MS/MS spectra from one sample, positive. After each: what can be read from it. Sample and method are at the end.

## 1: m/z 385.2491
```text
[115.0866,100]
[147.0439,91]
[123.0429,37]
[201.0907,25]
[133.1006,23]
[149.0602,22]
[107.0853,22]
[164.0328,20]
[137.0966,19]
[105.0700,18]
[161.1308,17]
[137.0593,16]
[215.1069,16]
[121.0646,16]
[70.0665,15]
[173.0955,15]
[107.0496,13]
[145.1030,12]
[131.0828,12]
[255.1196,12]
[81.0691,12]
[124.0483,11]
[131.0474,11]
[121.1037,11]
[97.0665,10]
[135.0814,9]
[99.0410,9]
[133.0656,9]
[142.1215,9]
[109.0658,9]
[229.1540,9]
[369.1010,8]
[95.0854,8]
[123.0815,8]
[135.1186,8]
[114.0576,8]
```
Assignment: Small ions: 133.1006 C10H13+, 121.0646 C8H9O+, 115.0866 C5H11N2O+, 107.0853 C8H11+, 107.0496 C7H7O+, 105.0700 C8H9+, 95.0854 C7H11+. tR 295 s.

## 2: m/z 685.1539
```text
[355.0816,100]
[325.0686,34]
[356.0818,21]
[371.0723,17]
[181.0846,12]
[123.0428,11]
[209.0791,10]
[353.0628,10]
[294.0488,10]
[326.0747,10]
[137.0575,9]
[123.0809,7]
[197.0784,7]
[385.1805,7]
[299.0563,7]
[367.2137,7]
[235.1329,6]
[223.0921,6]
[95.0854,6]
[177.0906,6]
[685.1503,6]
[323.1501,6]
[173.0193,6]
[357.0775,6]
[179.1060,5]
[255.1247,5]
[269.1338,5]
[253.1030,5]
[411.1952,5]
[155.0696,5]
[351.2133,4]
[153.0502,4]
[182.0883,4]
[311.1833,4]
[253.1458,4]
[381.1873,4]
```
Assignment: Small ions: 123.0809 C8H11O+, 95.0854 C7H11+. tR 269 s.

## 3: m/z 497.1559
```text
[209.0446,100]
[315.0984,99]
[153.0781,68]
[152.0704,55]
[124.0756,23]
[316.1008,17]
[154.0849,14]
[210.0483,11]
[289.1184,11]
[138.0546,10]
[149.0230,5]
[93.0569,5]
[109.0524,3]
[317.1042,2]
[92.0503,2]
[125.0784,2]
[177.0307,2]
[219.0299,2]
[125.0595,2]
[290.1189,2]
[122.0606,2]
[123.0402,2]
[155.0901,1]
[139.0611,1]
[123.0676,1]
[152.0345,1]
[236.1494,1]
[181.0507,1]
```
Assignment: Ion C25H25N2O9+, likely [M+H]+ of C25H24N2O9; structure open. Class: Benzene and substituted derivatives. tR 301 s.
Annotated peaks: 124.0756 = C7H10NO+; 138.0546 = C7H8NO2+; 149.0230 = C8H5O3+; 152.0704 = C8H10NO2+; 153.0781 = C8H11NO2+•; 209.0446 = C10H9O5+; 289.1184 = C15H17N2O4+; 315.0984 = C16H15N2O5+ (C9H10O4 lost)

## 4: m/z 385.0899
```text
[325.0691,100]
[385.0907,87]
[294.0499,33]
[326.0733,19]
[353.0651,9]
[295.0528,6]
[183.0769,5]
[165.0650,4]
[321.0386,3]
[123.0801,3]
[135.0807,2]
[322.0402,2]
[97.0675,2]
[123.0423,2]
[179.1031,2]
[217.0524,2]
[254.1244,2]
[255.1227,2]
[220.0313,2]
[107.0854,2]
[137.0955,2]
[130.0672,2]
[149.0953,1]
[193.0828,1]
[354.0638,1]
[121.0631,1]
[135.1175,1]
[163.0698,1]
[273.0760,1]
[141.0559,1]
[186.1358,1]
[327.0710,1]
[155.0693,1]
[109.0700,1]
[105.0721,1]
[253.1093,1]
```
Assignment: Ion formula probably C18H18NaO8+. A better scan would help confirm this. tR 244 s.
Annotated peaks: 294.0499 = C15H11NaO5+•; 325.0691 = C16H14NaO6+ (C2H4O2 lost); 385.0907 = C18H18NaO8+ (precursor)

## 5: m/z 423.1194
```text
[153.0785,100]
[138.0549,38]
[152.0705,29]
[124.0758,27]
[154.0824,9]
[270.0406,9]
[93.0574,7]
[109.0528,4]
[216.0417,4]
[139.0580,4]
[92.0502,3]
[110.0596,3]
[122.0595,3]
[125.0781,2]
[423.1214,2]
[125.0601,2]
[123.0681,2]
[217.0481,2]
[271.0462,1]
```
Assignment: Small ions: 152.0705 C8H10NO2+, 138.0549 C7H8NO2+, 124.0758 C7H10NO+. tR 284 s.

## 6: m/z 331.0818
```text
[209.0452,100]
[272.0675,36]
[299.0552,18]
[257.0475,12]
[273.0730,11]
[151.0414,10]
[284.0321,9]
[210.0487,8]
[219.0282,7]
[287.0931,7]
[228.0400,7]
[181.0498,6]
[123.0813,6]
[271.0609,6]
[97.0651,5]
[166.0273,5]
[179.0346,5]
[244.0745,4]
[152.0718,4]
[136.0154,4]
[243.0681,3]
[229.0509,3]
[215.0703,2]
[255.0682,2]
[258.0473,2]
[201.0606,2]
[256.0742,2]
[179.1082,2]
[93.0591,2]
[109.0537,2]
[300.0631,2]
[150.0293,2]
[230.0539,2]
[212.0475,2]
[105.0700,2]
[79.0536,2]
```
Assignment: [M+H-H2O]+ of C17H16O8; a weak lead is Hydroxysulochrin, COC(=O)c1cc(O)cc(OC)c1C(=O)c1c(O)cc(CO)cc1O or something close to it. tR 237 s.
Annotated peaks: 97.0651 = C6H9O+; 179.0346 = C9H7O4+ (C8H8O3 lost); 181.0498 = C9H9O4+ (C8H6O3 lost); 209.0452 = C10H9O5+ (C7H6O2 lost); 219.0282 = C11H7O5+ (C6H8O2 lost); 271.0609 = C15H11O5+ (C2H4O2 lost); 272.0675 = C15H12O5+•; 299.0552 = C16H11O6+ (CH4O lost)
Ranked candidates for C17H16O8 [M+H-H2O]+: Hydroxysulochrin, COC(=O)c1cc(O)cc(OC)c1C(=O)c1c(O)cc(CO)cc1O 0.21; none of these 0.79

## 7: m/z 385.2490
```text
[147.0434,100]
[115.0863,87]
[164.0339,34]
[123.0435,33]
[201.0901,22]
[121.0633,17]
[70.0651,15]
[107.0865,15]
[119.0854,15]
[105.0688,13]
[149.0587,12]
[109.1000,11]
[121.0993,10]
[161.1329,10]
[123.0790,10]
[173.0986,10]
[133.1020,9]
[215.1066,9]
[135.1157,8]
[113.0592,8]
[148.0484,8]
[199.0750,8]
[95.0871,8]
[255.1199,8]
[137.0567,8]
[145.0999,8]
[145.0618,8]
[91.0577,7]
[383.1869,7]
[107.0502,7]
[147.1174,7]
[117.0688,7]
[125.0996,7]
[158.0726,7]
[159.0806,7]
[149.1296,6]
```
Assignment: Candidate ion formulas, none certain: C23H33N2O3+, score 0.57. The first would be C23H32N2O3 as [M+H]+. If C23H33N2O3+: main product ions: 215.1066 C14H15O2+, 201.0901 C13H13O2+, 199.0750 C13H11O2+, 164.0339 C8H6NO3+, 161.1329 C12H17+, 159.0806 C11H11O+, 149.0587 C9H9O2+, 147.1174 C11H15+, 147.0434 C9H7O2+, 133.1020 C10H13+, 119.0854 C9H11+, 117.0688 C9H9+, 115.0863 C5H11N2O+, 113.0592 C6H9O2+, 105.0688 C8H9+, 70.0651 C4H8N+. tR 293 s.

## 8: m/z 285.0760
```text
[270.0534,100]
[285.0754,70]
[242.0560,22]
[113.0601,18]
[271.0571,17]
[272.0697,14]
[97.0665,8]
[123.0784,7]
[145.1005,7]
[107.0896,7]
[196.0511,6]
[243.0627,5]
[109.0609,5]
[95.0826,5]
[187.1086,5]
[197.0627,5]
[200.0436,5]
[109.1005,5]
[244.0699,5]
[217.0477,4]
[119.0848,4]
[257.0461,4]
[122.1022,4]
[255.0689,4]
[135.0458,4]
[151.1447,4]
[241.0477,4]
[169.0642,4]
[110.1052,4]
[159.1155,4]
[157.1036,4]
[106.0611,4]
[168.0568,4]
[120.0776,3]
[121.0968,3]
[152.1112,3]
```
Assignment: Ion C16H13O5+, likely [M+H]+ of C16H12O5; structure open. tR 250 s.

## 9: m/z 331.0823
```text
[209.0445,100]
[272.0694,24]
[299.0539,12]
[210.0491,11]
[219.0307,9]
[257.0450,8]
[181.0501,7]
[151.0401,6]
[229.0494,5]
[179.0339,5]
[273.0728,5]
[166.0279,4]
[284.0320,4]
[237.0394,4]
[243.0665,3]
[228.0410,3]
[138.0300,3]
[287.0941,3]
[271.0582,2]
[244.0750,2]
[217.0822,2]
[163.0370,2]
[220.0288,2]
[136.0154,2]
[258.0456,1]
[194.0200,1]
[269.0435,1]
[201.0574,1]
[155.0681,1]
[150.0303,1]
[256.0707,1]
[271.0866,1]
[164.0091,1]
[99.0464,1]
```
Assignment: [M+H-H2O]+ of C17H16O8; a weak lead is Hydroxysulochrin, COC(=O)c1cc(O)cc(OC)c1C(=O)c1c(O)cc(CO)cc1O or something close to it. tR 234 s.
Annotated peaks: 179.0339 = C9H7O4+ (C8H8O3 lost); 181.0501 = C9H9O4+ (C8H6O3 lost); 209.0445 = C10H9O5+ (C7H6O2 lost); 229.0494 = C13H9O4+ (C4H6O3 lost); 257.0450 = C14H9O5+ (C3H6O2 lost); 299.0539 = C16H11O6+ (CH4O lost)
Ranked candidates for C17H16O8 [M+H-H2O]+: Hydroxysulochrin, COC(=O)c1cc(O)cc(OC)c1C(=O)c1c(O)cc(CO)cc1O 0.22; none of these 0.78

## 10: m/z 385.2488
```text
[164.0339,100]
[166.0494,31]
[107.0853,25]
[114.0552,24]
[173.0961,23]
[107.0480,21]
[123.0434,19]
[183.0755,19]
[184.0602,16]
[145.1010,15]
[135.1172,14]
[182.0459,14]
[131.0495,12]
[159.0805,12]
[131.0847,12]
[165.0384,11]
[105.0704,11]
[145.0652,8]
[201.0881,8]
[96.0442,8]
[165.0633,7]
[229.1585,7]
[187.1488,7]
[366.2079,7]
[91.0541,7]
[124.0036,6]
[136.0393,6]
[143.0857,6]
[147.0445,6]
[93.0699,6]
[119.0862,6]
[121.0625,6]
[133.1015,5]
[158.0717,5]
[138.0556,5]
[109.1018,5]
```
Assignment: Candidate ion formulas, none certain: C23H33N2O3+, score 0.55. The first would be C23H32N2O3 as [M+H]+. If C23H33N2O3+: peaks explained: 229.1585 C16H21O+, 187.1488 C14H19+, 183.0755 C8H11N2O3+, 173.0961 C12H13O+, 166.0494 C8H8NO3+, 164.0339 C8H6NO3+, 159.0805 C11H11O+, 147.0445 C9H7O2+, 145.1010 C11H13+, 145.0652 C10H9O+, 143.0857 C11H11+, 138.0556 C7H8NO2+, 136.0393 C7H6NO2+, 135.1172 C10H15+, 133.1015 C10H13+, 131.0847 C10H11+, 131.0495 C9H7O+, 119.0862 C9H11+, 114.0552 C5H8NO2+, 109.1018 C8H13+, 107.0853 C8H11+, 105.0704 C8H9+, 96.0442 C5H6NO+, 93.0699 C7H9+, 91.0541 C7H7+. tR 273 s.

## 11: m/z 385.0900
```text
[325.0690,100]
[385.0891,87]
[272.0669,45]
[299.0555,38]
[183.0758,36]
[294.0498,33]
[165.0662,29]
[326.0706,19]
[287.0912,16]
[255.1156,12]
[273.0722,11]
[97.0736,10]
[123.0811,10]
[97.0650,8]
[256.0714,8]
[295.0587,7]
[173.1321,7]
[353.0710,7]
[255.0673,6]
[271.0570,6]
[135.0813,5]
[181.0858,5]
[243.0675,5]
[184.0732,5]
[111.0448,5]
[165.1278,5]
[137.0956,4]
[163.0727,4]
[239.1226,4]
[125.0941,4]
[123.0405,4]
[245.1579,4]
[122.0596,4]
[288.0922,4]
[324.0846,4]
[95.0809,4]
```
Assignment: Tentatively methyl asterrate, COC(=O)c1cc(O)cc(OC)c1Oc1cc(C)cc(O)c1C(=O)OC (C18H18O8, [M+Na]+). tR 246 s.
Annotated peaks: 97.0650 = C6H9O+; 111.0448 = C6H7O2+; 123.0811 = C8H11O+; 135.0813 = C9H11O+; 137.0956 = C9H13O+; 163.0727 = C8H12NaO2+; 181.0858 = C10H13O3+; 271.0570 = C13H12NaO5+ (C5H6O3 lost); 272.0669 = C15H12O5+•; 287.0912 = C16H15O5+ (C2H3NaO3 lost); 294.0498 = C15H11NaO5+•; 295.0587 = C15H12NaO5+ (C3H6O3 lost); 299.0555 = C16H11O6+ (C2H7NaO2 lost); 325.0690 = C16H14NaO6+ (C2H4O2 lost); 385.0891 = C18H18NaO8+ (precursor)
Ranked candidates for C18H18O8 [M+Na]+: methyl asterrate, COC(=O)c1cc(O)cc(OC)c1Oc1cc(C)cc(O)c1C(=O)OC 0.63; none of these 0.37

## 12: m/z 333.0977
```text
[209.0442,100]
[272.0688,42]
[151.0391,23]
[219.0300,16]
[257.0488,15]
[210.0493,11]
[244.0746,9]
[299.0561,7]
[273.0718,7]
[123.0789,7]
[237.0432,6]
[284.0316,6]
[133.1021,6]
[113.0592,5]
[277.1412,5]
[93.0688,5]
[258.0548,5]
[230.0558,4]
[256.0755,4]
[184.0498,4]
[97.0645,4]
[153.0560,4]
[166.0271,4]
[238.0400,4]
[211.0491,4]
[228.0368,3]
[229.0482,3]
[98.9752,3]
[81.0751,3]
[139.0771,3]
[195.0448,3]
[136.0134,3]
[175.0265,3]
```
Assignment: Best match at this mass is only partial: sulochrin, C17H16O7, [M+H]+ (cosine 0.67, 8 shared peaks). tR 270 s.

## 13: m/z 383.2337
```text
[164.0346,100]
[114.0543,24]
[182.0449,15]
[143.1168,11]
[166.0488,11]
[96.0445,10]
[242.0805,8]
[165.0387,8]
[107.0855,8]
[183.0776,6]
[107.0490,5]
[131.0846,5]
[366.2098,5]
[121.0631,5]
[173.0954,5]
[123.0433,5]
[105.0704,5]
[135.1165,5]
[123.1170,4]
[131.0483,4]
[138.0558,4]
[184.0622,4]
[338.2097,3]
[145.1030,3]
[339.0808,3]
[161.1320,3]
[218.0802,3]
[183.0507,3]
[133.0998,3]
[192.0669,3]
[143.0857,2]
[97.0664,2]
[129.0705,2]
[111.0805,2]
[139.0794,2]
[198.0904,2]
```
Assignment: Candidate ion formulas, none certain: C23H31N2O3+, score 0.81. The first would be C23H30N2O3 as [M+H]+. If C23H31N2O3+: fragments: 242.0805 C14H12NO3+, 173.0954 C12H13O+, 166.0488 C8H8NO3+, 164.0346 C8H6NO3+, 135.1165 C10H15+, 131.0846 C10H11+, 114.0543 C5H8NO2+, 107.0855 C8H11+, 107.0490 C7H7O+, 105.0704 C8H9+, 96.0445 C5H6NO+. tR 269 s.

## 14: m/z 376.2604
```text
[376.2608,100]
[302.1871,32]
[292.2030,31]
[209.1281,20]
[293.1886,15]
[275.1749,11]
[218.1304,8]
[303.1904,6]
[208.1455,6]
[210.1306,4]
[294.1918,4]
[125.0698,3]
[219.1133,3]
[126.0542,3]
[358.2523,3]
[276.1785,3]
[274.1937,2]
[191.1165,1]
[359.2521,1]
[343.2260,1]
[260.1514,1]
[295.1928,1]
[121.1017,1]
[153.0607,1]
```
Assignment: Likely CC(C)(C)C(=O)Nc1cc(NC(=O)C(C)(C)C)cc(NC(=O)C(C)(C)C)c1 (C21H33N3O3, [M+H]+). Class: Benzene and substituted derivatives. tR 267 s.
Annotated peaks: 126.0542 = C6H8NO2+; 208.1455 = C13H20O2+•; 209.1281 = C11H17N2O2+ (C10H17NO lost); 218.1304 = C14H18O2+•; 219.1133 = C12H15N2O2+ (C9H19NO lost); 275.1749 = C16H23N2O2+ (*c1cc(NC(=O)C(C)(C)C)cc(NC(=O)C(C)(C)C)c1); 292.2030 = C18H28O3+•; 293.1886 = C19H23N3+•; 376.2608 = C21H34N3O3+ (precursor)
Ranked candidates for C21H33N3O3 [M+H]+: CC(C)(C)C(=O)Nc1cc(NC(=O)C(C)(C)C)cc(NC(=O)C(C)(C)C)c1 0.71; none of these 0.29

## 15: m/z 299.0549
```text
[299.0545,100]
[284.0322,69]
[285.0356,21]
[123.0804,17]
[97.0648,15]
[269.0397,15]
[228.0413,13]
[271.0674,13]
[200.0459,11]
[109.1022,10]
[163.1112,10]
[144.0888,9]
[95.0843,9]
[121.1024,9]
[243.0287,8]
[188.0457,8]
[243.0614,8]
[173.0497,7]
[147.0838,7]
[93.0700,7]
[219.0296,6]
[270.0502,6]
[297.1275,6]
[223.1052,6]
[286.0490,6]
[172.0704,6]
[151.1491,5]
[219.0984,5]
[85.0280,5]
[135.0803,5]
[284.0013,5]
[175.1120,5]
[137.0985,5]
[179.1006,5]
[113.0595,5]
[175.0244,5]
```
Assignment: The ion is C16H11O6+. tR 260 s.

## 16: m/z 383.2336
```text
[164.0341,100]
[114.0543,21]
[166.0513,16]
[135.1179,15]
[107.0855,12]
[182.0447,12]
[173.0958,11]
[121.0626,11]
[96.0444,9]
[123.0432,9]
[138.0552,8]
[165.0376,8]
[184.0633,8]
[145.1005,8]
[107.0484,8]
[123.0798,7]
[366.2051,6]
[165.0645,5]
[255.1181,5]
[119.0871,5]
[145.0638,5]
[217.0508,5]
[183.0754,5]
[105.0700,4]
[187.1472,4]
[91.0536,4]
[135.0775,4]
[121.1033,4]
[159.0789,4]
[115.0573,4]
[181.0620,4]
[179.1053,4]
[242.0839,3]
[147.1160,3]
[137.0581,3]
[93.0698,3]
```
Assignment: Candidate ion formulas, none certain: C23H31N2O3+, score 0.83. The first would be C23H30N2O3 as [M+H]+. If C23H31N2O3+: fragment formulas: 366.2051 C23H28NO3+, 187.1472 C14H19+, 183.0754 C8H11N2O3+, 173.0958 C12H13O+, 164.0341 C8H6NO3+, 145.1005 C11H13+, 145.0638 C10H9O+, 138.0552 C7H8NO2+, 123.0798 C8H11O+, 114.0543 C5H8NO2+, 107.0855 C8H11+, 107.0484 C7H7O+, 105.0700 C8H9+, 96.0444 C5H6NO+, 91.0536 C7H7+. tR 277 s.

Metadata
Organism or sample type: Pseudogymnoascus pannorum
Acquired on: impact HD
Preparation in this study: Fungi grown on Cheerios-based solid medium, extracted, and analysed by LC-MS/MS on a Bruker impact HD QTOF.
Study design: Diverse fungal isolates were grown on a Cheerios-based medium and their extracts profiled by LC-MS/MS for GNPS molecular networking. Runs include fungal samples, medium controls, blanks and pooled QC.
Medium: Cheerios-based medium
Material: fungal culture extract
Title: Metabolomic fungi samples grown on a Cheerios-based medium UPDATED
